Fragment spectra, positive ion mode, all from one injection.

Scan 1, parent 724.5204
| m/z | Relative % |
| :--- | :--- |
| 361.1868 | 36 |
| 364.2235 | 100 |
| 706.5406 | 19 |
Best ion formula, uncertain: C41H75NO7P+. Confidence 0.59. Retention time: 4714 s.

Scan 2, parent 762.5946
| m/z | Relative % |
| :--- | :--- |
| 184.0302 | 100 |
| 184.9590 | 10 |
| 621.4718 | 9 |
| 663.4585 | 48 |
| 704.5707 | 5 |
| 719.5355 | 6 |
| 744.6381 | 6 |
Best ion formula, uncertain: C42H85NO8P+. Confidence 0.51. Retention time: 4715 s.

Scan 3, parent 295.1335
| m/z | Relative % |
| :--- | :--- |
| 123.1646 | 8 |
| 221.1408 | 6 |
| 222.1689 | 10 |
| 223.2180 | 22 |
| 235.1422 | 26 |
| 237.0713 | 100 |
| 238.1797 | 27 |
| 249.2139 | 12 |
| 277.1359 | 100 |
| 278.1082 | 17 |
Reads as siloxane background ion. A better scan would help confirm this. Confidence 0.93. Retention time: 4719 s.

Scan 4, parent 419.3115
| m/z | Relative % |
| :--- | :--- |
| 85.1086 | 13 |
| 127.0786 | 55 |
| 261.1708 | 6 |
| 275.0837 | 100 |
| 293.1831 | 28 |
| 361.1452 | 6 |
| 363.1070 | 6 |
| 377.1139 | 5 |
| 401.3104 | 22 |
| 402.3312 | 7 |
Ion formula C26H43O4+; adduct and structure open. A better scan would help confirm this. Much of the strong signal is not assigned to this ion. Retention time: 4730 s.

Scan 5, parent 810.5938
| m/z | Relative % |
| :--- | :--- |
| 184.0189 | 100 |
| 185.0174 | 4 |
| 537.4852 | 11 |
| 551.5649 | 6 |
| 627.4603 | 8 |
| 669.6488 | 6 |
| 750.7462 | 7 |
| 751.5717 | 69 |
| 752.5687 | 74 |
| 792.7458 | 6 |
Best ion formula, uncertain: C46H85NO8P+. Much of the strong signal is not assigned to this ion. Retention time: 4734 s.

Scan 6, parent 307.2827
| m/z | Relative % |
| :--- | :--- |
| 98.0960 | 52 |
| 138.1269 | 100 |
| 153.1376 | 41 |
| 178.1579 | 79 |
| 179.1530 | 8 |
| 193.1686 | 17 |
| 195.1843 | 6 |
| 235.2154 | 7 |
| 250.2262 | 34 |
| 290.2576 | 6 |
[M+H]+ of C18H34N4; a weak lead is CCC1CC(=NN=C2CC(C)(C)NC(C)(C)C2)CC(C)(C)N1 or something close to it. Confidence 0.51. Retention time: 4734 s.
Chance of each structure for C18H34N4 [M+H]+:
  0.22 CC1(C)CC(=NN=C2CC(C)(C)NC(C)(C)C2)CC(C)(C)N1
  0.09 CCC1CC(=NN=C2CC(C)(C)NC(C)(C)C2)CC(C)(C)N1
  0.69 other
Fragment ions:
  98.0960: C6H12N+
  138.1269: C9H16N+
  153.1376: C9H17N2+
  178.1579: C12H20N+
  179.1530: C11H19N2+
  193.1686: C12H21N2+
  195.1843: C12H23N2+
  235.2154: C15H27N2+
  250.2262: C15H28N3+
  290.2576: C18H32N3+

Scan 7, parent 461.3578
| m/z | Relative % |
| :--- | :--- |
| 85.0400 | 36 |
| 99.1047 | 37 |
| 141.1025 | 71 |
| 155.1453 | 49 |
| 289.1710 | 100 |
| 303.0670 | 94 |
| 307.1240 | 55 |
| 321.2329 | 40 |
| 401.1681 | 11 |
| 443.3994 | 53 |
Best ion formula, uncertain: C29H49O4+. A better scan would help confirm this. Much of the strong signal is not assigned to this ion. Retention time: 4738 s.

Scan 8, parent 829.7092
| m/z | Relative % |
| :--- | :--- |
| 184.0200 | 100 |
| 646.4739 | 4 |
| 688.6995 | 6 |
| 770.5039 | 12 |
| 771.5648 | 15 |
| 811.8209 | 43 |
Best ion formula, uncertain: C48H98N2O6P+. Retention time: 4740 s.

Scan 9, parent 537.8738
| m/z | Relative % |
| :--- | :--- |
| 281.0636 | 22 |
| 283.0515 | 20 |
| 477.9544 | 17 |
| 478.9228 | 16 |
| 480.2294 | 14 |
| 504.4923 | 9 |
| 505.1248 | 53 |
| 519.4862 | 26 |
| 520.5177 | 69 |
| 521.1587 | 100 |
Reads as inorganic or metal-containing ion. A better scan would help confirm this. Confidence 0.78. Retention time: 4742 s.

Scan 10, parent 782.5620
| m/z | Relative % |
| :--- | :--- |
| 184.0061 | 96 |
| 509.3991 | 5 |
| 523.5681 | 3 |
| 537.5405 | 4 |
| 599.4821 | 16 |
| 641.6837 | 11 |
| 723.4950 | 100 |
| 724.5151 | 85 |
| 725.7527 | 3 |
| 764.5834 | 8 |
Best ion formula, uncertain: C44H81NO8P+. A better scan would help confirm this. Retention time: 4756 s.

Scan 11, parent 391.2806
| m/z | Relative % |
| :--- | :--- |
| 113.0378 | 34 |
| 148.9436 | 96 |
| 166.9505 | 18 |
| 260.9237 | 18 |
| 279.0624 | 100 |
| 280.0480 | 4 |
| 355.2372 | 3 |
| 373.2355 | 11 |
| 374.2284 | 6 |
Best ion formula, uncertain: C24H39O4+. Much of the strong signal is not assigned to this ion. Retention time: 4757 s.

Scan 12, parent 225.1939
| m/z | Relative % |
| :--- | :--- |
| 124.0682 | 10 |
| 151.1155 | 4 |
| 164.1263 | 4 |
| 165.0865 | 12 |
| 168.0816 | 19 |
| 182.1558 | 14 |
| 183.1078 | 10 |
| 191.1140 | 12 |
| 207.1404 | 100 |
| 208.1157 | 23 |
Ion formula C13H25N2O+; adduct and structure open. A better scan would help confirm this. Much of the strong signal is not assigned to this ion. Retention time: 4758 s.

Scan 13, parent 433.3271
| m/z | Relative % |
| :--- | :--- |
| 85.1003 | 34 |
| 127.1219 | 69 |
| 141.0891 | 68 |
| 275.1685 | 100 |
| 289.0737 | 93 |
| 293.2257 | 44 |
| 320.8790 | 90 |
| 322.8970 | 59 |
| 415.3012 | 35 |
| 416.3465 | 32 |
Best ion formula, uncertain: C27H45O4+. A better scan would help confirm this. Much of the strong signal is not assigned to this ion. Retention time: 4759 s.

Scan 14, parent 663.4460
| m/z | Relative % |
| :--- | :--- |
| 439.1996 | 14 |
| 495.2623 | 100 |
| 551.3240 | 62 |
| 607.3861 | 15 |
[M+H]+ of C42H63O4P; probably Tris(2,4-di-tert-butylphenyl)phosphate, CC(C)(C)c1ccc(OP(=O)(Oc2ccc(C(C)(C)C)cc2C(C)(C)C)Oc2ccc(C(C)(C)C)cc2C(C)(C)C)c(C(C)(C)C)c1 or a near isomer. Likely class: Organic phosphoric acids and derivatives. Confidence 0.75. Retention time: 4761 s.
Chance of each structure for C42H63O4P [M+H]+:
  0.40 Tris(2,4-di-tert-butylphenyl)phosphate, CC(C)(C)c1ccc(OP(=O)(Oc2ccc(C(C)(C)C)cc2C(C)(C)C)Oc2ccc(C(C)(C)C)cc2C(C)(C)C)c(C(C)(C)C)c1
  0.04 tris(3,5-ditert-butylphenyl) phosphate, CC(C)(C)c1cc(OP(=O)(Oc2cc(C(C)(C)C)cc(C(C)(C)C)c2)Oc2cc(C(C)(C)C)cc(C(C)(C)C)c2)cc(C(C)(C)C)c1
  0.56 other
Fragment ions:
  439.1996: C26H32O4P+
  495.2623: C30H40O4P+
  551.3240: C34H48O4P+
  607.3861: C38H56O4P+

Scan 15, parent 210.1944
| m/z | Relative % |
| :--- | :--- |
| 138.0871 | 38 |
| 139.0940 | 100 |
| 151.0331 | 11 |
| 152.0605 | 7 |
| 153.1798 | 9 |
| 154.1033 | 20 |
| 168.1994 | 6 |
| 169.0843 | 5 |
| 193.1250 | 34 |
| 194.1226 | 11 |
Ion formula C12H24N3+; adduct and structure open. A better scan would help confirm this. Much of the strong signal is not assigned to this ion. Retention time: 4764 s.

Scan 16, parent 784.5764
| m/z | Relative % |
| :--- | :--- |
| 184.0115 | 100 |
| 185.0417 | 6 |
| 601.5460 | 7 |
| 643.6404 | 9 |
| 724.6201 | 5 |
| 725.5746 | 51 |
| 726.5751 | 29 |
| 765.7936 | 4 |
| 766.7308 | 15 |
A weak lead: PC 34:0, C42H84NO8P, [M+Na]+. Another ion of the same compound would help confirm this. Confidence 0.51. Retention time: 4770 s.
Fragment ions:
  184.0115: C5H8NNaO3P+
  185.0417: C6H10NaO5+

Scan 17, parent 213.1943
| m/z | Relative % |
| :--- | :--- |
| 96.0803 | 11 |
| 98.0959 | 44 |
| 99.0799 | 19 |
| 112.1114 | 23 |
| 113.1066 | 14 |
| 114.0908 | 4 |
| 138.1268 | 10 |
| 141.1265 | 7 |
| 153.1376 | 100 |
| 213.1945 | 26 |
C12H25N2O+; most likely C12H24N2O as [M+H]+. No structure assigned. Confidence 0.75. Retention time: 4770 s.
Fragment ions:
  96.0803: C6H10N+
  98.0959: C6H12N+
  99.0799: C6H11O+
  112.1114: C7H14N+
  113.1066: C6H13N2+
  138.1268: C9H16N+
  141.1265: C9H17O+
  153.1376: C9H17N2+
  213.1945: C12H25N2O+ precursor

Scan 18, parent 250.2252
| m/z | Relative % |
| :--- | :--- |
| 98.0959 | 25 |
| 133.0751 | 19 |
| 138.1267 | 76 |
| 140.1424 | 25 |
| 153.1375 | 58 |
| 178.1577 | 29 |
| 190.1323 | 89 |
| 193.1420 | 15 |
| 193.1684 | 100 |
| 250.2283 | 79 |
By mass alone: 153.1375 C9H17N2+, 140.1424 C9H18N+, 138.1267 C9H16N+, 98.0959 C6H12N+. Retention time: 4776 s.

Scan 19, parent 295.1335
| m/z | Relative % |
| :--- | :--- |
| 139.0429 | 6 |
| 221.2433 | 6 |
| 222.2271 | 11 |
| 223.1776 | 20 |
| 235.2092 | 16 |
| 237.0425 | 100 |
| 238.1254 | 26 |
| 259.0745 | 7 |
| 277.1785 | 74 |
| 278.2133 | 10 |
Reads as siloxane background ion. A better scan would help confirm this. Confidence 0.93. Retention time: 4781 s.

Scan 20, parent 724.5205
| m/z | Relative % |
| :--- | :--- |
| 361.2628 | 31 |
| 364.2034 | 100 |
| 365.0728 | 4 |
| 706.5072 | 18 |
Ion formula C41H75NO7P+; adduct and structure open. A better scan would help confirm this. Retention time: 4787 s.

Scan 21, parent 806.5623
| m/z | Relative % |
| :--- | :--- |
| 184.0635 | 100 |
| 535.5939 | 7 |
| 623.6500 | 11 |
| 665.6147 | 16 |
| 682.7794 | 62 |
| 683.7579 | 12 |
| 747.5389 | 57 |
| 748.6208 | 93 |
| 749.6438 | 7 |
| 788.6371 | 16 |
Best ion formula, uncertain: C46H81NO8P+. Retention time: 4792 s.

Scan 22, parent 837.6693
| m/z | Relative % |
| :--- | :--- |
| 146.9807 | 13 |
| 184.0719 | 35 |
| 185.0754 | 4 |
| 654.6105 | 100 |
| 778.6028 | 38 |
Probably SM 42:1;O2, C47H95N2O6P, as [M+Na]+. Confidence 0.81. Retention time: 4796 s.
Fragment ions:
  146.9807: C2H5NaO4P+
  654.6105: C42H81NNaO2+
  778.6028: C44H86NNaO6P+

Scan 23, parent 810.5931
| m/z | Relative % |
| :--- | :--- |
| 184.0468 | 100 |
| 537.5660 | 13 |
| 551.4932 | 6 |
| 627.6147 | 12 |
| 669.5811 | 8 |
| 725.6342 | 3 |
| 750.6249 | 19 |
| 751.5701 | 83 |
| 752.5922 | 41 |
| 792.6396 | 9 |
Best ion formula, uncertain: C46H85NO8P+. Retention time: 4802 s.

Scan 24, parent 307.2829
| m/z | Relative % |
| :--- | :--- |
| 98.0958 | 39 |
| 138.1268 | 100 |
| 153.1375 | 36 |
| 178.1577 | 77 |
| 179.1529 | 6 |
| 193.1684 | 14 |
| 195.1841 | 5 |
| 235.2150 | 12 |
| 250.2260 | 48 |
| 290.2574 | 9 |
[M+H]+ of C18H34N4; a weak lead is CCC1CC(=NN=C2CC(C)(C)NC(C)(C)C2)CC(C)(C)N1 or something close to it. Confidence 0.51. Retention time: 4803 s.
Chance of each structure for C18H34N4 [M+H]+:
  0.22 CC1(C)CC(=NN=C2CC(C)(C)NC(C)(C)C2)CC(C)(C)N1
  0.09 CCC1CC(=NN=C2CC(C)(C)NC(C)(C)C2)CC(C)(C)N1
  0.69 other
Fragment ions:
  98.0958: C6H12N+
  138.1268: C9H16N+
  153.1375: C9H17N2+
  178.1577: C12H20N+
  179.1529: C11H19N2+
  193.1684: C12H21N2+
  195.1841: C12H23N2+
  235.2150: C15H27N2+
  250.2260: C15H28N3+
  290.2574: C18H32N3+

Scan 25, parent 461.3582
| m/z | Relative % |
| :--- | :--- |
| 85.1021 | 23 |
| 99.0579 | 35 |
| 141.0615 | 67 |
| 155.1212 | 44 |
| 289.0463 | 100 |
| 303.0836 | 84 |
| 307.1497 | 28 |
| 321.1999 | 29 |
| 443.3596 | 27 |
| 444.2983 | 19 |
Best ion formula, uncertain: C29H49O4+. A better scan would help confirm this. Much of the strong signal is not assigned to this ion. Retention time: 4805 s.

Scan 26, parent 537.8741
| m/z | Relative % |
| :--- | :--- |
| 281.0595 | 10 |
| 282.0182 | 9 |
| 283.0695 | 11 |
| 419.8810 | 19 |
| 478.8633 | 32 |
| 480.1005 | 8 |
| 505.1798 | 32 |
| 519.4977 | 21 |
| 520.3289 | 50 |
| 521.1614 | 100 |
Reads as inorganic or metal-containing ion. A better scan would help confirm this. Confidence 0.78. Retention time: 4809 s.

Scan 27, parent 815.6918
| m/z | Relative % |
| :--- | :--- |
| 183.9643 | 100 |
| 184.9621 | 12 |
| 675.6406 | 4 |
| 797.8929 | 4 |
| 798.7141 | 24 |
Best ion formula, uncertain: C47H96N2O6P+. Much of the strong signal is not assigned to this ion. Retention time: 4818 s.

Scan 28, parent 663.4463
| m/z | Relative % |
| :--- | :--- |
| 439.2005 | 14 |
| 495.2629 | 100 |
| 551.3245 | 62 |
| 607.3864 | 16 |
[M+H]+ of C42H63O4P; probably Tris(2,4-di-tert-butylphenyl)phosphate, CC(C)(C)c1ccc(OP(=O)(Oc2ccc(C(C)(C)C)cc2C(C)(C)C)Oc2ccc(C(C)(C)C)cc2C(C)(C)C)c(C(C)(C)C)c1 or a near isomer. Likely class: Organic phosphoric acids and derivatives. Confidence 0.75. Retention time: 4820 s.
Chance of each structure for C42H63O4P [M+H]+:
  0.40 Tris(2,4-di-tert-butylphenyl)phosphate, CC(C)(C)c1ccc(OP(=O)(Oc2ccc(C(C)(C)C)cc2C(C)(C)C)Oc2ccc(C(C)(C)C)cc2C(C)(C)C)c(C(C)(C)C)c1
  0.04 tris(3,5-ditert-butylphenyl) phosphate, CC(C)(C)c1cc(OP(=O)(Oc2cc(C(C)(C)C)cc(C(C)(C)C)c2)Oc2cc(C(C)(C)C)cc(C(C)(C)C)c2)cc(C(C)(C)C)c1
  0.56 other
Fragment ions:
  439.2005: C26H32O4P+
  495.2629: C30H40O4P+
  551.3245: C34H48O4P+
  607.3864: C38H56O4P+

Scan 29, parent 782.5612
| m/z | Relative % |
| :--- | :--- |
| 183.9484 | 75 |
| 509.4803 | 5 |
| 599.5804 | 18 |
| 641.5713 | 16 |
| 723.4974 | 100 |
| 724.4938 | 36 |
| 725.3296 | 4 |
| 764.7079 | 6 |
Best ion formula, uncertain: C44H81NO8P+. A better scan would help confirm this. Retention time: 4822 s.

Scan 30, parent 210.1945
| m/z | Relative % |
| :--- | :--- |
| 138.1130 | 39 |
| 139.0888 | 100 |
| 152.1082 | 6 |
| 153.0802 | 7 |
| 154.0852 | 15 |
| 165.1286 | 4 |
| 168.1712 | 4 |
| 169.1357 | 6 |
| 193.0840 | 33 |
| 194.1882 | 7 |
Ion formula C12H24N3+; adduct and structure open. A better scan would help confirm this. Much of the strong signal is not assigned to this ion. Retention time: 4828 s.

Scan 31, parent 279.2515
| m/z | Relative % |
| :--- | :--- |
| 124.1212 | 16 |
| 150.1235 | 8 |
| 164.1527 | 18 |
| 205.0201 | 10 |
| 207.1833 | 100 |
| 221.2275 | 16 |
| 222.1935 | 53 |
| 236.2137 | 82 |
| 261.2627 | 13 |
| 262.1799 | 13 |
Best ion formula, uncertain: C16H31N4+. A better scan would help confirm this. Retention time: 4832 s.

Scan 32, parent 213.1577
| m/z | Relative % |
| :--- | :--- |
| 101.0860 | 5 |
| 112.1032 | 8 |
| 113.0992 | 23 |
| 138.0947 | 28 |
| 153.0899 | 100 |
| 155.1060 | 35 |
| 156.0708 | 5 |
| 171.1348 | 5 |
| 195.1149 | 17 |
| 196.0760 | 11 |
C11H21N2O2+; most likely C11H20N2O2 as [M+H]+. No structure assigned. Confidence 0.82. Retention time: 4834 s.
Fragment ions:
  153.0899: C9H13O2+
  155.1060: C9H15O2+

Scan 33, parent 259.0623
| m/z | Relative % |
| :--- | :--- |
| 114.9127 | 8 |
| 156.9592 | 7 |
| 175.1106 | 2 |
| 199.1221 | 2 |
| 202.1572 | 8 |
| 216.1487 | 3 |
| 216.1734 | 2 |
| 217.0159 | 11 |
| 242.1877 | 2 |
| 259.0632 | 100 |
Neutral losses: C3H6 to 217.0159. Retention time: 4836 s.

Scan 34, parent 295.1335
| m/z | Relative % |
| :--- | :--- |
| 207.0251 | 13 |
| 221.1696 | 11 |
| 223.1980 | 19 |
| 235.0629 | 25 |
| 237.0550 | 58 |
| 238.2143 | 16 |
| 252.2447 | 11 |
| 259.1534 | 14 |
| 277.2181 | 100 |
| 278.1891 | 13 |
Reads as siloxane background ion. A better scan would help confirm this. Confidence 0.93. Retention time: 4848 s.

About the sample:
Species: Mus musculus
Study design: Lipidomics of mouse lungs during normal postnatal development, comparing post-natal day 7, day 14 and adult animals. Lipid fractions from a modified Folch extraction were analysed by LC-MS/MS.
Material: lung
Method: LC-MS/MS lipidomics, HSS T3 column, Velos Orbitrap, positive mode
Strain: C57BL/6J
Data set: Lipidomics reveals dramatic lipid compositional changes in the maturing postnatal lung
Keywords: lipidomics, metabolomics, lung, development, proteomics
MassIVE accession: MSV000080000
